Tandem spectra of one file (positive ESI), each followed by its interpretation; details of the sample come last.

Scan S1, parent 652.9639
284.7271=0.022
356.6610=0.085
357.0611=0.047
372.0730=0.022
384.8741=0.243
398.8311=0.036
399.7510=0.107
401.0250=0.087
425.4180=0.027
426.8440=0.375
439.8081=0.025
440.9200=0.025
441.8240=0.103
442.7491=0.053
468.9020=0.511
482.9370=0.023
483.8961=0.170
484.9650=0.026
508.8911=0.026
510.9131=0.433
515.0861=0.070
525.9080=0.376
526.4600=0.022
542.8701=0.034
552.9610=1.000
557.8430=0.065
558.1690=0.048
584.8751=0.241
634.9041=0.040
Reads as inorganic or metal-containing ion. It comes off at 2611 s.

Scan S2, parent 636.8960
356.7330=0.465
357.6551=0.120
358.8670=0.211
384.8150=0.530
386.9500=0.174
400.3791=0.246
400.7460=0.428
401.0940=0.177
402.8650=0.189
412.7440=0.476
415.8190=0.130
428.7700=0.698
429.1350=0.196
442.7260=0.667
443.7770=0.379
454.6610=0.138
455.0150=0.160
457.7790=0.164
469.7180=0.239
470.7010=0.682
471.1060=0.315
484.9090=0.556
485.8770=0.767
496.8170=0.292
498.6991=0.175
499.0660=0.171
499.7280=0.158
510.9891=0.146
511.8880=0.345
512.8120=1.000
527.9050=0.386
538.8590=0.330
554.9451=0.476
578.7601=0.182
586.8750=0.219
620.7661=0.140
Reads as inorganic or metal-containing ion. It comes off at 2611 s.

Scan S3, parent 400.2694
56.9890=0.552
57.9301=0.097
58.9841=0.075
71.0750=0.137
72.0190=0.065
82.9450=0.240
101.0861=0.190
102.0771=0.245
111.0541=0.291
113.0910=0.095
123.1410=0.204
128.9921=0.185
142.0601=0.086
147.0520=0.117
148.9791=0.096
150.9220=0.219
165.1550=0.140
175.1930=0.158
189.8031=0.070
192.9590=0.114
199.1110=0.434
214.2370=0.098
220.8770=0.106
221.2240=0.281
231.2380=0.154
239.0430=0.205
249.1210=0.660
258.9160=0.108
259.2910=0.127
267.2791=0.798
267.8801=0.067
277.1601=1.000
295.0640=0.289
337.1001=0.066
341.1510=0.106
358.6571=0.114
Ion formula probably C21H38NO6+. A better scan would help confirm this. Some main peaks are unassigned, so the spectrum may be mixed. It comes off at 2611 s.

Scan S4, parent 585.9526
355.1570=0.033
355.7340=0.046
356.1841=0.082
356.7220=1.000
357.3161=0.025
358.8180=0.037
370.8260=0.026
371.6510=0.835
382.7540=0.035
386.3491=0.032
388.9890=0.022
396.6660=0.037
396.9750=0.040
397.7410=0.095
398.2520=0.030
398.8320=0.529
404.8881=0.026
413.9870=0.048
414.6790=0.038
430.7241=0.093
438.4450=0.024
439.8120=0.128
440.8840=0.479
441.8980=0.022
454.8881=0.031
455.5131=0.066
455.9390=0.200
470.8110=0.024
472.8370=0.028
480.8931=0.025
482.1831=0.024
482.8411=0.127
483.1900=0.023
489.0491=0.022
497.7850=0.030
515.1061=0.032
Reads as inorganic or metal-containing ion. It comes off at 2611 s.

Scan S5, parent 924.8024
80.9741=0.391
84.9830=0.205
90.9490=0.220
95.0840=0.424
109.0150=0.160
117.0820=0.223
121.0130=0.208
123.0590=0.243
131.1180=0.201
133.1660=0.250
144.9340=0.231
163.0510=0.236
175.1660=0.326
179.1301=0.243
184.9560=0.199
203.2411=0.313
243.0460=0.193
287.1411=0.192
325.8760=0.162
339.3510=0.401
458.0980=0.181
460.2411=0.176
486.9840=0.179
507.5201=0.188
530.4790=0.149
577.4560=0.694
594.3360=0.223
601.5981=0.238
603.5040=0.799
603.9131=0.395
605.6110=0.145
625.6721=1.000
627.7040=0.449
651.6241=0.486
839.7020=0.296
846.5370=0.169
Ion formula probably C59H106NO6+. It comes off at 2611 s.

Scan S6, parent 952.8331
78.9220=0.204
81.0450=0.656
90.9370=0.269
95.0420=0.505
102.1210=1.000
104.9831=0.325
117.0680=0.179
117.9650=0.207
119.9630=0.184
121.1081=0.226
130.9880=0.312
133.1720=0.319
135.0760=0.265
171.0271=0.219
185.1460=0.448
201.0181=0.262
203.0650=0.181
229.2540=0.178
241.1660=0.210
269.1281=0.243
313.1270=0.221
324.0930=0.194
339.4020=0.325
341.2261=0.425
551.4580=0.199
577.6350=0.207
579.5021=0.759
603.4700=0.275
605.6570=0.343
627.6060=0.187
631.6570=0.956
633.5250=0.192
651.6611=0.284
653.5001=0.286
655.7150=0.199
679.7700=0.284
Ion formula probably C61H110NO6+. Some main peaks are unassigned, so the spectrum may be mixed. It comes off at 2611 s.

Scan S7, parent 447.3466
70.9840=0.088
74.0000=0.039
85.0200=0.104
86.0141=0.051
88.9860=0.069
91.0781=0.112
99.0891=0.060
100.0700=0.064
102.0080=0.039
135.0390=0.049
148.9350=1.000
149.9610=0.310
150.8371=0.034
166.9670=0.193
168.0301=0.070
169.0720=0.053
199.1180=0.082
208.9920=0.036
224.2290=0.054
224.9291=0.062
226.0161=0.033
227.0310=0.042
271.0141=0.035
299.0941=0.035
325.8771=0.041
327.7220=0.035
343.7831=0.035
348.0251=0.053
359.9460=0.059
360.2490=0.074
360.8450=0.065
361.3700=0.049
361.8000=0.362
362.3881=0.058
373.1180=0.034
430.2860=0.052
Ion formula probably C28H47O4+. Some main peaks are unassigned, so the spectrum may be mixed. It comes off at 2612 s.

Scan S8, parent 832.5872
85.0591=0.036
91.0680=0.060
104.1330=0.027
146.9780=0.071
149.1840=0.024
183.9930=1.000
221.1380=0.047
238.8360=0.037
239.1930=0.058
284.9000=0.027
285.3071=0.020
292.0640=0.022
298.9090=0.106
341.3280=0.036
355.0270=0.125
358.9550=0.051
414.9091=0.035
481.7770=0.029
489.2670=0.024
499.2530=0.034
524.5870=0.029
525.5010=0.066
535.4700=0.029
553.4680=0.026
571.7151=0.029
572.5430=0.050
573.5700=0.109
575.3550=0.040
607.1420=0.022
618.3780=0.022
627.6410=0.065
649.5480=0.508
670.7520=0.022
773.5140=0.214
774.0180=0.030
Ion formula probably C48H83NO8P+. A better scan would help confirm this. It comes off at 2612 s.

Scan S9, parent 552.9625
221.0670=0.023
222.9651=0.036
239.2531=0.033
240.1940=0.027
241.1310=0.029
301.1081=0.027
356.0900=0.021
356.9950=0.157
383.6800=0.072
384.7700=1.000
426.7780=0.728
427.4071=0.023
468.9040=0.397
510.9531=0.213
Reads as inorganic or metal-containing ion. It comes off at 2612 s.

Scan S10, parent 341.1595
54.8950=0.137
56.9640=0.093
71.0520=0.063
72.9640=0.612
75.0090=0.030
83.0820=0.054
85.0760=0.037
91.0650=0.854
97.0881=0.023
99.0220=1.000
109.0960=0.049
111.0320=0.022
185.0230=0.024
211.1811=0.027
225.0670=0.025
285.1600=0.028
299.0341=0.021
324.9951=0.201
Ion formula probably C17H25O7+. Another ion of the same compound would help confirm this. Some main peaks are unassigned, so the spectrum may be mixed. It comes off at 2612 s.

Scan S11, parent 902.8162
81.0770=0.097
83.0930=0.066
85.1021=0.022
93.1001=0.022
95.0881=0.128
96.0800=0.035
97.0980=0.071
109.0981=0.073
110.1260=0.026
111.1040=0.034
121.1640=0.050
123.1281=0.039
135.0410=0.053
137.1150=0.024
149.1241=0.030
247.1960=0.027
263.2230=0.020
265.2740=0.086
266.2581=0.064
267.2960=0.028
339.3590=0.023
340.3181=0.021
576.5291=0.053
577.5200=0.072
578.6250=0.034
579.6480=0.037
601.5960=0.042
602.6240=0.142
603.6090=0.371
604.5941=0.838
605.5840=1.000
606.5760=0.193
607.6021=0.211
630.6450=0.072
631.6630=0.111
Ion formula C57H108NO6+; adduct and structure open. It comes off at 2612 s.

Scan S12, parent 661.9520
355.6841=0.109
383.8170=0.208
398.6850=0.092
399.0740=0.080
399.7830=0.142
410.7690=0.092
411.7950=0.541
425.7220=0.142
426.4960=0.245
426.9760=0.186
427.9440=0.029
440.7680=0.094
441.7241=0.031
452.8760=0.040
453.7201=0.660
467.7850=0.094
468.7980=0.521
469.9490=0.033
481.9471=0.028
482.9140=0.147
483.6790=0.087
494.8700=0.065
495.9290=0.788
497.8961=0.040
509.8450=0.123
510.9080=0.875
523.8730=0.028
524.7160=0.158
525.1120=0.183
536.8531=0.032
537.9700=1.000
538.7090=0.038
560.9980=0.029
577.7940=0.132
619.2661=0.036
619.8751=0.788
Reads as inorganic or metal-containing ion. It comes off at 2612 s.

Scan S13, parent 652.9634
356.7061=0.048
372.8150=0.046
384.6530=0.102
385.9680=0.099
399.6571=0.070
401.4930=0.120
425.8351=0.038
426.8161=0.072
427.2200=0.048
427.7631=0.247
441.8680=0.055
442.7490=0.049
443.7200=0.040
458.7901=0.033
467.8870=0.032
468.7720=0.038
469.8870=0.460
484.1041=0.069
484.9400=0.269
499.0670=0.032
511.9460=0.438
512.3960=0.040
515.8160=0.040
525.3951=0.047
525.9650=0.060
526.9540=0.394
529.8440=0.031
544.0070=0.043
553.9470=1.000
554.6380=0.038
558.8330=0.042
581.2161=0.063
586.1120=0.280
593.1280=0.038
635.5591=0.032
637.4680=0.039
Reads as inorganic or metal-containing ion. It comes off at 2612 s.

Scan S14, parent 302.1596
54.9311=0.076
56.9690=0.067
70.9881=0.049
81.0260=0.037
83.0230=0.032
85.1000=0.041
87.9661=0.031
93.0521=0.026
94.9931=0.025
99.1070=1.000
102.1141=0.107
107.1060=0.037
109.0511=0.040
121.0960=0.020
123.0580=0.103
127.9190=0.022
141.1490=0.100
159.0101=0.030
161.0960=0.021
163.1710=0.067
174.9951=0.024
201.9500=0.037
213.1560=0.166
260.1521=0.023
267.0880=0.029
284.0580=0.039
Ion formula C14H24NO6+; adduct and structure open. A better scan would help confirm this. Some main peaks are unassigned, so the spectrum may be mixed. It comes off at 2612 s.

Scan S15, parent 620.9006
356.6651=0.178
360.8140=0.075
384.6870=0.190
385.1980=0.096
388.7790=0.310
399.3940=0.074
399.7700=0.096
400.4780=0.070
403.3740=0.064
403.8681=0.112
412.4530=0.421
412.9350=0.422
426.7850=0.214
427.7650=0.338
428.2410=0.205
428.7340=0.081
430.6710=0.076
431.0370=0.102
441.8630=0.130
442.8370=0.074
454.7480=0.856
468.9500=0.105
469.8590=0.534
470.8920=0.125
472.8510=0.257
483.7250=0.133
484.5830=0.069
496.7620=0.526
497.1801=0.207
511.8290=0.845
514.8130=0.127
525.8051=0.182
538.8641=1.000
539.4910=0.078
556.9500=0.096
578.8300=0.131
Reads as inorganic or metal-containing ion. It comes off at 2612 s.

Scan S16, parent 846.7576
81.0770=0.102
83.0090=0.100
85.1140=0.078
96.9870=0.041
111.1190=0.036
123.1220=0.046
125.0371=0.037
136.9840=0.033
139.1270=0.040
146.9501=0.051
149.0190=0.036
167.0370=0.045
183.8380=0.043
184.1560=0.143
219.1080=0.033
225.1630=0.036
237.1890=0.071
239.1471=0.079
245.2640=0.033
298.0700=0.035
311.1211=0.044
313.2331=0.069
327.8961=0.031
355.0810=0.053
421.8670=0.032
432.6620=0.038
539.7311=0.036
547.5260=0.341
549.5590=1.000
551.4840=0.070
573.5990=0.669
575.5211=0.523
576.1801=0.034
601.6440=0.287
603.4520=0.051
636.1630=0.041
Ion formula probably C53H100NO6+. A better scan would help confirm this. It comes off at 2612 s.

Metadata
Organism or sample type: Homo sapiens
MS platform: Orbitrap Eclipse
Study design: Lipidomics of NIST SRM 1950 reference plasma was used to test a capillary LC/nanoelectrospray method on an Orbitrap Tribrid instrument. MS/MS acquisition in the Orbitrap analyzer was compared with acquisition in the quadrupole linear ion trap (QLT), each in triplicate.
Method: MS/MS in quadrupole linear ion trap
Material: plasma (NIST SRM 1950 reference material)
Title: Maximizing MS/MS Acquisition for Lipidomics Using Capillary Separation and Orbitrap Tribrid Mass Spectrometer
Keywords: lipidomics, nanoLC, tribrid instrument
Accession: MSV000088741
